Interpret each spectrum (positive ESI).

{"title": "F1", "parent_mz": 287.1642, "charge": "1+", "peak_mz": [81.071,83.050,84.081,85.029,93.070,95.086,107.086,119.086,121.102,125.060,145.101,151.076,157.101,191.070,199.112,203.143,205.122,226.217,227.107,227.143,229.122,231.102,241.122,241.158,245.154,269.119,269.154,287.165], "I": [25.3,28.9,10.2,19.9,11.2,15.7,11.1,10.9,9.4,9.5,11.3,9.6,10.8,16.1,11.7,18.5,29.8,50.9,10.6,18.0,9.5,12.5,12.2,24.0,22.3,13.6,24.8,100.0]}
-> Mass differences fit H2O to 269.154, C2H2O to 245.154, CH2O2 to 241.158, C2H4O2 to 227.143. By mass alone: 157.101 C12H13+, 151.076 C9H11O2+, 145.101 C11H13+, 125.060 C7H9O2+, 121.102 C9H13+, 119.086 C9H11+, 107.086 C8H11+, 95.086 C7H11+, 93.070 C7H9+, 85.029 C4H5O2+, 84.081 C5H10N+, 83.050 C5H7O+, 81.071 C6H9+. Often a marker: 84.081 (lysine or pipecolate immonium); isomers are possible. Formula: undetermined. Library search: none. RT 8.3 min.

{"title": "F2", "parent_mz": 311.1853, "charge": "1+", "peak_mz": [95.086,99.081,111.044,121.101,139.112,167.107,181.050,185.117,191.107,209.117,237.112,255.122,265.180,293.175,311.187], "I": [2.9,3.9,2.7,4.3,9.3,46.5,3.7,4.8,2.3,24.2,15.1,2.1,100.0,93.4,14.8], "ion": ["","","","C9H13+ (C8H14O5 lost)","C9H15O+ (C8H12O4 lost)","C10H15O2+ (C7H12O3 lost)","","C10H17O3+ (C7H10O2 lost)","","C12H17O3+ (C5H10O2 lost)","C13H17O4+ (C4H10O lost)","","C16H25O3+ (CH2O2 lost)","C17H25O4+ (H2O lost)","precursor"]}
-> C17H27O5+; most likely C17H26O5 as [M+H]+. No structure assigned. RT 8.5 min.

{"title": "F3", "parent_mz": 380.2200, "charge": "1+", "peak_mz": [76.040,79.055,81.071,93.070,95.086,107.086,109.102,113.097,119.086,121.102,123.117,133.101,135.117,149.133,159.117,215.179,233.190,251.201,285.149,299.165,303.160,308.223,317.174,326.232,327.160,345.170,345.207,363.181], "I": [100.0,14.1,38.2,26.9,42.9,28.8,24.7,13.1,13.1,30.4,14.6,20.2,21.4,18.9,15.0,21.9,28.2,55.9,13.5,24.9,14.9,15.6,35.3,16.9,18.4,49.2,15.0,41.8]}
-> By mass alone: 159.117 C12H15+, 149.133 C11H17+, 135.117 C10H15+, 133.101 C10H13+, 123.117 C9H15+, 121.102 C9H13+, 119.086 C9H11+, 113.097 C7H13O+, 109.102 C8H13+, 107.086 C8H11+, 95.086 C7H11+, 93.070 C7H9+, 81.071 C6H9+, 79.055 C6H7+, 76.040 C2H6NO2+. Formula: undetermined. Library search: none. RT 8.3 min.

{"title": "F4", "parent_mz": 407.2581, "charge": "1+", "peak_mz": [81.071,93.071,95.050,100.076,105.070,107.086,119.086,121.101,123.081,131.086,133.101,135.080,143.086,145.101,147.080,151.076,157.101,159.117,161.096,165.091,168.138,169.102,171.117,181.101,199.112,203.142,271.202,407.258], "I": [17.4,15.8,20.8,19.5,18.7,13.9,15.9,9.9,9.3,10.0,10.5,9.1,12.7,22.2,8.9,13.9,16.0,14.3,8.8,12.4,17.1,9.8,14.7,8.6,14.1,12.7,8.8,100.0], "ion": ["C6H9+","C7H9+","C6H7O+","","C8H9+","C8H11+","C9H11+","C9H13+","C8H11O+","C10H11+","C10H13+","C9H11O+","C11H11+","C11H13+","C10H11O+","C9H11O2+","C12H13+","C12H15+","C11H13O+","C10H13O2+","","C13H13+","C13H15+","C14H13+","C14H15O+","","","precursor"]}
-> Tentative composition C27H35O3+. RT 8.2 min.

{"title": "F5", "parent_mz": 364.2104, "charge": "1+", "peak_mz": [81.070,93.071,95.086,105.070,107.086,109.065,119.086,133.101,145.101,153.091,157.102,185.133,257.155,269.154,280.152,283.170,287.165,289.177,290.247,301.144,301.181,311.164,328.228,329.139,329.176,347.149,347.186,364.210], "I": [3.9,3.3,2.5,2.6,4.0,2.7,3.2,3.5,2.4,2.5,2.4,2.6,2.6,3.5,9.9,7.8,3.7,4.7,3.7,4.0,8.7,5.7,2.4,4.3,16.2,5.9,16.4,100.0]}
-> Mass differences fit H2O + NH3 to 329.176. By mass alone: 157.102 C12H13+, 133.101 C10H13+, 119.086 C9H11+, 109.065 C7H9O+, 107.086 C8H11+, 105.070 C8H9+, 95.086 C7H11+, 93.071 C7H9+, 81.070 C6H9+. Formula: undetermined. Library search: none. RT 8.2 min.

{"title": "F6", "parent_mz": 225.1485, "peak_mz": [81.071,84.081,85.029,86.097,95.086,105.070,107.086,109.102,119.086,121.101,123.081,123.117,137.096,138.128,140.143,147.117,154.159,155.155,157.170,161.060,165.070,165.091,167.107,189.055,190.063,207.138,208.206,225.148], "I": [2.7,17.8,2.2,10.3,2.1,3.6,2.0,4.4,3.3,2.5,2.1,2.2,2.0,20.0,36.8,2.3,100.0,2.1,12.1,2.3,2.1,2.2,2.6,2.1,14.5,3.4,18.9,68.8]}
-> By mass alone: 86.097 C5H12N+. Formula: undetermined. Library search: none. RT 8.5 min.

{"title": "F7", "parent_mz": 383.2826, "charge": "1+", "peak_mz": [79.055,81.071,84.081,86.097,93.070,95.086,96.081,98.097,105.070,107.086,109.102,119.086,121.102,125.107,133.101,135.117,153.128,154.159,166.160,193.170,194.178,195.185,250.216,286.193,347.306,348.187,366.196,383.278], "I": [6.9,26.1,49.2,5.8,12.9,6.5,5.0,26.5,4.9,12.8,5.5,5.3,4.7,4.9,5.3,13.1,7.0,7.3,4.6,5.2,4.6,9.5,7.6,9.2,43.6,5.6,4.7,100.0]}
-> Mass differences fit HCl to 347.306. By mass alone: 166.160 C11H20N+, 153.128 C10H17O+, 135.117 C10H15+, 133.101 C10H13+, 121.102 C9H13+, 119.086 C9H11+, 109.102 C8H13+, 107.086 C8H11+, 105.070 C8H9+, 98.097 C6H12N+, 96.081 C6H10N+, 95.086 C7H11+, 93.070 C7H9+, 86.097 C5H12N+, 84.081 C5H10N+, 81.071 C6H9+. Often a marker: 84.081 (lysine or pipecolate immonium); isomers are possible. Formula: undetermined. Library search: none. RT 8.4 min.

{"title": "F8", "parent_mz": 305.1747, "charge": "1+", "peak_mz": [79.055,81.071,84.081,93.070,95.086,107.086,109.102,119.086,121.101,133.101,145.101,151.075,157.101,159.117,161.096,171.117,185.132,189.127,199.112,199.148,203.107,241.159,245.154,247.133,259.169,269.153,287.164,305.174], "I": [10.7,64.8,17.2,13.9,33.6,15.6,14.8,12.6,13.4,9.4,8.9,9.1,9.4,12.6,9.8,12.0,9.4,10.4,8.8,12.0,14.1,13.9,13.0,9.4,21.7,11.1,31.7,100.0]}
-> Mass differences fit CH2O2 to 259.169, C2H4O2 to 245.154, CH2O2 + H2O to 241.159, C6H10O4 to 159.117. By mass alone: 171.117 C13H15+, 159.117 C12H15+, 157.101 C12H13+, 133.101 C10H13+, 121.101 C9H13+, 119.086 C9H11+, 109.102 C8H13+, 107.086 C8H11+, 95.086 C7H11+, 93.070 C7H9+, 84.081 C5H10N+, 81.071 C6H9+, 79.055 C6H7+. Often a marker: 84.081 (lysine or pipecolate immonium); isomers are possible. Formula: undetermined. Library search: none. RT 8.3 min.

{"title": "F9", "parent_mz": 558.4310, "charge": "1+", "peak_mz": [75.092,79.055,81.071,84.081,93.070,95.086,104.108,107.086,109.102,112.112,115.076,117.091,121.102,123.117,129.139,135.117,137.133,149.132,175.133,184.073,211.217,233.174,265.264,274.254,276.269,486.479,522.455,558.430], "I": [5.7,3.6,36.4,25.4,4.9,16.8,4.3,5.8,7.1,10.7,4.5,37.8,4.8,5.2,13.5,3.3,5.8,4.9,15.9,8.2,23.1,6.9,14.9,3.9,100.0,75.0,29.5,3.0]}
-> By mass alone: 137.133 C10H17+, 129.139 C7H17N2+, 123.117 C9H15+, 117.091 C6H13O2+, 112.112 C7H14N+, 109.102 C8H13+, 107.086 C8H11+, 95.086 C7H11+, 84.081 C5H10N+, 81.071 C6H9+, 75.092 C3H11N2+. Often a marker: 84.081 (lysine or pipecolate immonium); isomers are possible. Formula: undetermined. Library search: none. RT 8.5 min.

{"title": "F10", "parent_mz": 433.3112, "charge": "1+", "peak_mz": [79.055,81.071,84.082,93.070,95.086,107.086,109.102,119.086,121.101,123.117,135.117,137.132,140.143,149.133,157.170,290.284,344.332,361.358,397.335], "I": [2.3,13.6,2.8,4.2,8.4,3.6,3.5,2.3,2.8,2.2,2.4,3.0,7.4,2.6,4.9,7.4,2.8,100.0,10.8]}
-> Mass differences fit HCl to 397.335. By mass alone: 140.143 C9H18N+, 95.086 C7H11+, 81.071 C6H9+. Formula: undetermined. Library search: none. RT 8.2 min.

{"title": "F11", "parent_mz": 377.1962, "charge": "1+", "peak_mz": [81.070,93.071,95.086,105.070,107.086,109.066,119.086,121.101,123.081,131.086,133.101,145.101,157.101,159.117,161.096,173.096,183.117,238.217,239.144,253.158,257.153,271.170,299.164,313.180,331.191,341.175,359.185,377.196], "I": [42.8,36.3,42.4,40.7,55.8,33.7,49.1,37.4,31.1,32.2,46.1,34.0,32.8,41.3,38.3,35.8,32.4,72.7,32.0,33.1,32.3,38.4,35.4,53.3,50.6,64.1,83.6,100.0], "ion": ["C6H9+","C7H9+","C7H11+","C8H9+","C8H11+","C7H9O+","C9H11+","C9H13+","C8H11O+","C10H11+","C10H13+","C11H13+","C12H13+","C12H15+","C11H13O+","C12H13O+","C14H15+ (C7H14O6 lost)","","C17H19O+ (C4H10O5 lost)","","","C18H23O2+ (C3H6O4 lost)","","C20H25O3+ (CH2O2 + H2O lost)","C20H27O4+ (CH2O2 lost)","C21H25O4+ (2 H2O lost)","","precursor"]}
-> C21H29O6+; most likely C21H28O6 as [M+H]+. No structure assigned. RT 8.3 min.

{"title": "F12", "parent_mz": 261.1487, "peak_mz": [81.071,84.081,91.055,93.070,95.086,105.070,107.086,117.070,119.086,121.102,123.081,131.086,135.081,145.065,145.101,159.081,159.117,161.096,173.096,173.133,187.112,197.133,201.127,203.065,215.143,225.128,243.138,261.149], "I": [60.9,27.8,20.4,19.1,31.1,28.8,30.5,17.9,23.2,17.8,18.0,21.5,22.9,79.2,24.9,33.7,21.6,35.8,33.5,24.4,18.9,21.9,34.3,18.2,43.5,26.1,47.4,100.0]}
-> Mass differences fit H2O to 243.138, 2 H2O to 225.128, CH2O2 to 215.143, C2H4O2 to 201.127. By mass alone: 173.133 C13H17+, 173.096 C12H13O+, 161.096 C11H13O+, 159.081 C11H11O+, 145.101 C11H13+, 145.065 C10H9O+, 135.081 C9H11O+, 131.086 C10H11+, 123.081 C8H11O+, 121.102 C9H13+, 119.086 C9H11+, 117.070 C9H9+, 107.086 C8H11+, 105.070 C8H9+, 95.086 C7H11+, 93.070 C7H9+, 91.055 C7H7+, 84.081 C5H10N+, 81.071 C6H9+. Often a marker: 91.055 (benzyl or tropylium), 84.081 (lysine or pipecolate immonium); isomers are possible. Formula: undetermined. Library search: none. RT 8.3 min.

{"title": "F13", "parent_mz": 342.2276, "charge": "1+", "peak_mz": [76.040,79.055,81.071,83.086,93.070,95.086,97.102,107.086,109.102,119.086,121.101,123.081,125.096,133.101,147.117,171.102,175.148,182.118,189.112,193.159,200.128,228.123,231.175,249.185,250.180,267.195,268.191,324.217], "I": [46.2,15.2,23.7,17.9,27.2,86.7,54.0,31.1,24.0,13.2,19.3,32.1,71.6,17.4,15.3,43.2,36.3,51.4,100.0,38.7,34.3,29.1,13.9,73.5,13.0,28.3,34.7,19.3], "ion": ["C2H6NO2+","C6H7+","C6H9+","C6H11+","C7H9+","C7H11+","C7H13+","C8H11+","C8H13+","C9H11+","C9H13+","C8H11O+","C8H13O+","C10H13+","C11H15+ (C7H17NO5 lost)","C9H15O3+ (C9H17NO2 lost)","C13H19+ (C5H13NO5 lost)","C10H16NO2+ (C8H16O3 lost)","C9H17O4+ (C9H15NO lost)","C13H21O+ (C5H11NO4 lost)","C10H18NO3+ (C8H14O2 lost)","C11H18NO4+ (C7H14O lost)","C16H23O+ (C2H9NO4 lost)","C16H25O2+ (C2H7NO3 lost)","C15H24NO2+ (C3H8O3 lost)","C16H27O3+ (C2H5NO2 lost)","C15H26NO3+ (C3H6O2 lost)",""]}
-> A weak lead: FA 16:2;O2 amide of glycine, C18H31NO5, [M+H]+. RT 8.2 min.

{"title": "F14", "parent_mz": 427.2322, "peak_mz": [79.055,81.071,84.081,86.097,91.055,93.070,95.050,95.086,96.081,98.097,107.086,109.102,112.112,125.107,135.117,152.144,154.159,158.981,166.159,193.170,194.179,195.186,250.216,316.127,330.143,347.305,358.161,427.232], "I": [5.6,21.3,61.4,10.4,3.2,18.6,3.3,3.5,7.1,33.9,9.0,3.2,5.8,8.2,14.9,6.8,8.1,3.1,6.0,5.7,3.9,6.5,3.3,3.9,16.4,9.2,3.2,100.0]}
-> By mass alone: 166.159 C11H20N+, 154.159 C10H20N+, 152.144 C10H18N+, 135.117 C10H15+, 125.107 C7H13N2+, 112.112 C7H14N+, 109.102 C8H13+, 107.086 C8H11+, 98.097 C6H12N+, 96.081 C6H10N+, 95.086 C7H11+, 95.050 C6H7O+, 93.070 C7H9+, 91.055 C7H7+, 86.097 C5H12N+, 84.081 C5H10N+, 81.071 C6H9+, 79.055 C6H7+. Often a marker: 86.097 (leucine or isoleucine immonium), 84.081 (lysine or pipecolate immonium); isomers are possible. Formula: undetermined. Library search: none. RT 8.3 min.

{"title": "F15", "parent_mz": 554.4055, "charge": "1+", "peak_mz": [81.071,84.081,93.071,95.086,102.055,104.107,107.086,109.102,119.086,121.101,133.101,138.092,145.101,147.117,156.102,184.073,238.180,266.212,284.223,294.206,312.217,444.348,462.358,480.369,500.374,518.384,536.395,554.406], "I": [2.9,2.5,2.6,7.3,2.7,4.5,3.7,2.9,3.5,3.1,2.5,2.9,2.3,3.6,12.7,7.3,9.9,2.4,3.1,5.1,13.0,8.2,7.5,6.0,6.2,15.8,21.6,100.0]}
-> By mass alone: 156.102 C8H14NO2+, 147.117 C11H15+, 145.101 C11H13+, 138.092 C8H12NO+, 133.101 C10H13+, 121.101 C9H13+, 119.086 C9H11+, 109.102 C8H13+, 107.086 C8H11+, 104.107 C5H14NO+, 102.055 C4H8NO2+, 95.086 C7H11+, 93.071 C7H9+, 84.081 C5H10N+, 81.071 C6H9+. Often a marker: 104.107 (choline); isomers are possible. Formula: undetermined. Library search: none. RT 8.4 min.

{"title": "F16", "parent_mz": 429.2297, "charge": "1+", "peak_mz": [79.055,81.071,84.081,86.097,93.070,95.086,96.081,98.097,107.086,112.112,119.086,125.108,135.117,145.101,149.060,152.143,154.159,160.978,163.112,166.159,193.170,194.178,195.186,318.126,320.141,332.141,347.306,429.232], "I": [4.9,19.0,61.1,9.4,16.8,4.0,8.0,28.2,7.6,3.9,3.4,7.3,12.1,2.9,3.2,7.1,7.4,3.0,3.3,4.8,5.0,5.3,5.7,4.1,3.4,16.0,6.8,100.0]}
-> By mass alone: 154.159 C10H20N+, 135.117 C10H15+, 125.108 C7H13N2+, 119.086 C9H11+, 112.112 C7H14N+, 107.086 C8H11+, 98.097 C6H12N+, 96.081 C6H10N+, 95.086 C7H11+, 93.070 C7H9+, 86.097 C5H12N+, 84.081 C5H10N+, 81.071 C6H9+, 79.055 C6H7+. Often a marker: 86.097 (leucine or isoleucine immonium), 84.081 (lysine or pipecolate immonium); isomers are possible. Candidate ion formulas, none certain: C26H29N4O2+ 0.11. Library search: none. RT 8.3 min.

{"title": "F17", "parent_mz": 172.1696, "charge": "1+", "peak_mz": [116.107,130.159,172.169], "I": [22.5,22.7,100.0], "ion": ["C6H14NO+ (C4H8 lost)","C8H20N+ (C2H2O lost)","precursor"]}
-> C10H22NO+; most likely C10H21NO as [M+H]+. No structure assigned. Class: Carboxylic acids and derivatives. RT 8.3 min.
Chance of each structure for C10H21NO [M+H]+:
- 39% N,N-Dibutylacetamide, CCCCN(CCCC)C(C)=O
- 61% something else

{"title": "F18", "parent_mz": 329.2799, "charge": "1+", "peak_mz": [81.071,84.081,93.070,95.086,105.070,107.086,109.102,119.086,121.065,131.086,133.101,145.102,157.102,159.117,171.117,195.116,223.149,227.106,240.232,255.138,265.159,269.154,283.132,283.169,293.155,311.128,311.164,329.280], "I": [7.6,13.8,5.0,4.8,4.6,6.2,6.1,4.3,4.1,4.5,4.8,5.0,4.8,4.4,5.0,4.2,5.4,4.2,100.0,4.9,4.3,6.4,4.1,9.3,4.6,4.4,12.8,20.3], "ion": ["C6H9+","C5H10N+","C7H9+","C7H11+","C8H9+","C8H11+","C8H13+","C9H11+","C8H9O+","C10H11+ (C8H26N2O3 lost)","C10H13+ (C8H24N2O3 lost)","C11H13+ (C7H24N2O3 lost)","C12H13+ (C6H24N2O3 lost)","C12H15+ (C6H22N2O3 lost)","C13H15+ (C5H22N2O3 lost)","","","","C15H30NO+ (C3H7NO2 lost)","","","","","","","","","precursor"]}
-> C18H37N2O3+; most likely C18H36N2O3 as [M+H]+. No structure assigned. Class: Carboxylic acids and derivatives. RT 8.5 min.

{"title": "F19", "parent_mz": 429.4205, "charge": "1+", "peak_mz": [79.055,81.071,83.086,84.081,93.070,95.086,97.102,107.086,109.102,121.101,123.117,135.117,137.133,138.128,140.143,149.133,154.159,205.195,208.206,276.269,429.420], "I": [4.3,31.8,2.1,6.4,5.3,23.7,2.3,7.5,17.2,8.4,8.2,11.1,27.7,16.8,15.8,13.9,6.2,3.4,36.5,100.0,53.9], "ion": ["C6H7+","C6H9+","","C5H10N+","C7H9+","C7H11+","","C8H11+","C8H13+","C9H13+","C9H15+","C10H15+","C10H17+","C9H16N+","C9H18N+","C11H17+","C10H20N+","","C14H26N+","C19H34N+ (C10H19N lost)","precursor"]}
-> Tentatively CC(C)=CCNCCCCN(CC=C(C)C)CC1C(C)=CCC2C(C)(C)CCCC12C or a related isomer (C29H52N2, [M+H]+). RT 8.5 min.
Chance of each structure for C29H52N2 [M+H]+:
- 19% CC(C)=CCNCCCCN(CC=C(C)C)CC1C(C)=CCC2C(C)(C)CCCC12C
- 10% CC(C)=CCCC(C)=CCCC(C)=CCNCCCCNCC=C(C)CCC=C(C)C (in silico)
- 71% something else

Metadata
Source given for the study: environmental samples
MS platform: Q Exactive
Preparation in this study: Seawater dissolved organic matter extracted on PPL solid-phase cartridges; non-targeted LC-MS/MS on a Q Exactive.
This injection: material: seawater dissolved organic matter, PPL extract; setting: California Current Ecosystem, summer 2019; extract: PPL solid-phase extraction
Data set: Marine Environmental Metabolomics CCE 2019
